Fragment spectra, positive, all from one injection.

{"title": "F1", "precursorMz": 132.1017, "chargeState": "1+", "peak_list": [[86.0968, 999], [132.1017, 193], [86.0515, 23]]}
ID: C6H14NO2+; most likely C6H13NO2 as [M+H]+. No structure assigned. Likely class: Carboxylic acids and derivatives. (p = 0.72). Eluted at 4.0 min. Energy setting: 35.
Peaks: 132.1017: precursor | 86.0968: C5H12N+ (loss of CH2O2)
Ranked candidates for C6H13NO2 [M+H]+: Leucine, CC(C)CC(N)C(=O)O (27%) | Isoleucine, CCC(C)C(N)C(=O)O (5%) | 1-[ethyl(methyl)amino]ethyl formate, CCN(C)C(C)OC=O (4%) | not listed (64%)

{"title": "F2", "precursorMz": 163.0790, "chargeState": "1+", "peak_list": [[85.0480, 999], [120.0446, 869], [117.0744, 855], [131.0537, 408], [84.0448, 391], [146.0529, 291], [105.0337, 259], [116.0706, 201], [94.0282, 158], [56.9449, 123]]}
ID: Ion formula C6H12NO4+; adduct and structure open. What was isolated is the M+1 isotope of that ion. The spectrum may be mixed. Eluted at 4.4 min. Energy setting: 35.

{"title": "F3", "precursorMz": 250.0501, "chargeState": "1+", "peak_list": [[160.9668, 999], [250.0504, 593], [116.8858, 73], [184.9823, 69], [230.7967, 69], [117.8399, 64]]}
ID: Reads as inorganic or metal-containing ion. (p = 0.65). Eluted at 4.3 min. Energy setting: 35.

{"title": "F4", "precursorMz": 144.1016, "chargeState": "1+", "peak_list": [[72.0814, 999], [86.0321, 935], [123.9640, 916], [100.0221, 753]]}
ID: Ion formula C7H14NO2+; adduct and structure open. Some main peaks are unassigned, so the spectrum may be mixed. Eluted at 4.1 min. Energy setting: 35.

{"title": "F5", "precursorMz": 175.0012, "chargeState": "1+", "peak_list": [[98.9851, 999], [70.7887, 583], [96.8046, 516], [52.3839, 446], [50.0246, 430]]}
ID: Ion formula C5H4KN4O+; adduct and structure open. Another ion of the same compound would help confirm this. Some main peaks are unassigned, so the spectrum may be mixed. Eluted at 4.2 min. Energy setting: 35.

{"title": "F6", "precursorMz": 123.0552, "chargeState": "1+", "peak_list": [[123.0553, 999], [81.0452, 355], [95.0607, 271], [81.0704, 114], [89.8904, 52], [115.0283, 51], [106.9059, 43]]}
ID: Likely imidazole propionate, O=C(O)CCc1c[nH]cn1 (C6H8N2O2, [M+H-H2O]+). Likely class: Azoles. (p = 0.78). Eluted at 4.0 min. Energy setting: 35.
Peaks: 123.0553: precursor | 95.0607: C5H7N2+ (loss of CO) | 81.0452: C4H5N2+ (loss of C2H2O)
Ranked candidates for C6H8N2O2 [M+H-H2O]+: imidazole propionate, O=C(O)CCc1c[nH]cn1 (78%) | not listed (22%)

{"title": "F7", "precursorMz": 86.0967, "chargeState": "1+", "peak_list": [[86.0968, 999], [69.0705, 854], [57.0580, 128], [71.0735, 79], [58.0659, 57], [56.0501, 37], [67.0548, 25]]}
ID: C5H12N+; most likely C5H11N as [M+H]+. No structure assigned. (p = 0.82). Eluted at 4.6 min. Energy setting: 35.
Peaks: 86.0968: precursor | 69.0705: C5H9+ (loss of NH3) | 58.0659: C3H8N+ (loss of C2H4) | 56.0501: C3H6N+ (loss of C2H6)

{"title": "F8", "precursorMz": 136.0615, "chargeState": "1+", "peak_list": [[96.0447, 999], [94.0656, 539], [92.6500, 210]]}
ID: Tentative composition C5H6N5+. A better scan would help confirm this. Some main peaks are unassigned, so the spectrum may be mixed. Eluted at 3.8 min. Energy setting: 35.

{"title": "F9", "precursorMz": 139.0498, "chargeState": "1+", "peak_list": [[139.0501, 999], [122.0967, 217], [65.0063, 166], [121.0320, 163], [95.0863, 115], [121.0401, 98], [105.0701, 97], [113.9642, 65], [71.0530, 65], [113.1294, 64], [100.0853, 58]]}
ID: Tentative composition C6H7N2O2+. The spectrum may be mixed. Eluted at 3.7 min. Energy setting: 35.

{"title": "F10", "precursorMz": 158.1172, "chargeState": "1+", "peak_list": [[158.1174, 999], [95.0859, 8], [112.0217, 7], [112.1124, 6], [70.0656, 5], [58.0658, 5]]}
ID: C8H16NO2+; most likely C8H15NO2 as [M+H]+. No structure assigned. Likely class: Carboxylic acids and derivatives. (p = 0.82). Eluted at 4.3 min. Energy setting: 35.
Peaks: 158.1174: precursor | 112.1124: C7H14N+ (loss of CH2O2) | 95.0859: C7H11+ (loss of CH5NO2) | 70.0656: C4H8N+ (loss of C4H8O2) | 58.0658: C3H8N+
Ranked candidates for C8H15NO2 [M+H]+: 2-amino-3-cyclopropyl-3-methylbutanoic acid, CC(C)(C1CC1)C(N)C(=O)O (6%) | 2-aminooct-7-enoic acid, C=CCCCCC(N)C(=O)O (5%) | CC1CC1C(C)C(N)C(=O)O (in silico) (5%) | not listed (84%)

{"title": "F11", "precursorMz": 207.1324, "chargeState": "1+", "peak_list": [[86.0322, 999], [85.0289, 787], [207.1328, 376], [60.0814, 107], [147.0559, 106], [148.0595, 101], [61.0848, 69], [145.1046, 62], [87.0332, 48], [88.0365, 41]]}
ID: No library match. No formula scored well. Losses from the precursor: C3H9N to 148.0595. Eluted at 4.4 min. Energy setting: 35.

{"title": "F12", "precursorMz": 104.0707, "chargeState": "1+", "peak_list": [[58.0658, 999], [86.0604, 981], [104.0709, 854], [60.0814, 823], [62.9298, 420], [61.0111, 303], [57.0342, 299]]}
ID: [M+H]+ of C4H9NO2; probably 3-aminoisobutanoic acid, CC(CN)C(=O)O or a near isomer. Likely class: Carboxylic acids and derivatives. (p = 0.81). Eluted at 4.1 min. Energy setting: 35.
Peaks: 104.0709: precursor | 86.0604: C4H8NO+ (loss of H2O) | 60.0814: C3H10N+ (loss of CO2) | 58.0658: C3H8N+ (loss of CH2O2) | 57.0342: C3H5O+ (loss of CH5NO)
Ranked candidates for C4H9NO2 [M+H]+: 3-aminoisobutanoic acid, CC(CN)C(=O)O (35%) | not listed (65%)

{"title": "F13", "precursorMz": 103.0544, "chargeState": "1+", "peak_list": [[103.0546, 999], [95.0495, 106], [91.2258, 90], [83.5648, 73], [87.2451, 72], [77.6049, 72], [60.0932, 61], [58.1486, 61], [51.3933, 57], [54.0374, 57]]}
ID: Ion formula C8H7+; adduct and structure open. A better scan would help confirm this. Eluted at 3.9 min. Energy setting: 35.

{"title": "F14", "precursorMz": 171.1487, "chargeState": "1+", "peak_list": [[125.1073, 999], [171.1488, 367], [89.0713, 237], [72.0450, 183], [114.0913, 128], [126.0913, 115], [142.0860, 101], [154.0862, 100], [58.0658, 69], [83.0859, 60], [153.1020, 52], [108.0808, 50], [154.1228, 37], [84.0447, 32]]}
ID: C9H19N2O+; most likely C9H18N2O as [M+H]+. No structure assigned. (p = 0.79) The spectrum may be mixed. Eluted at 3.9 min. Energy setting: 35.
Peaks: 171.1488: precursor | 126.0913: C7H12NO+ (loss of C2H7N) | 125.1073: C7H13N2+ (loss of C2H6O) | 114.0913: C6H12NO+ (loss of C3H7N) | 108.0808: C7H10N+ (loss of C2H9NO) | 89.0713: C3H9N2O+ (loss of C6H10) | 83.0859: C6H11+ (loss of C3H8N2O) | 72.0450: C3H6NO+ (loss of C6H13N) | 58.0658: C3H8N+

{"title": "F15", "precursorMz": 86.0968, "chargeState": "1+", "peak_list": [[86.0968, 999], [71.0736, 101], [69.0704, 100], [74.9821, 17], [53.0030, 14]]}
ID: Tentative composition C5H12N+. (p = 0.82). Eluted at 4.2 min. Energy setting: 35.
Peaks: 86.0968: precursor | 69.0704: C5H9+ (loss of NH3)
Ranked candidates for C5H11N [M+H]+: Piperidine, C1CCNCC1 (10%) | 3-methylbut-3-en-2-amine, C=C(C)C(C)N (4%) | not listed (86%)

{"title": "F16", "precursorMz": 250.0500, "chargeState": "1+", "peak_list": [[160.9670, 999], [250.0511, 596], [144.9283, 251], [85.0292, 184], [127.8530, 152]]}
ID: Reads as inorganic or metal-containing ion. (p = 0.65). Eluted at 3.9 min. Energy setting: 35.

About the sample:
Source: Mus musculus
Acquired on: Thermo Q Exactive Orbitrap
Method: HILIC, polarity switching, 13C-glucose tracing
Material: placenta
Genotype: Akita (diabetic dam)
Run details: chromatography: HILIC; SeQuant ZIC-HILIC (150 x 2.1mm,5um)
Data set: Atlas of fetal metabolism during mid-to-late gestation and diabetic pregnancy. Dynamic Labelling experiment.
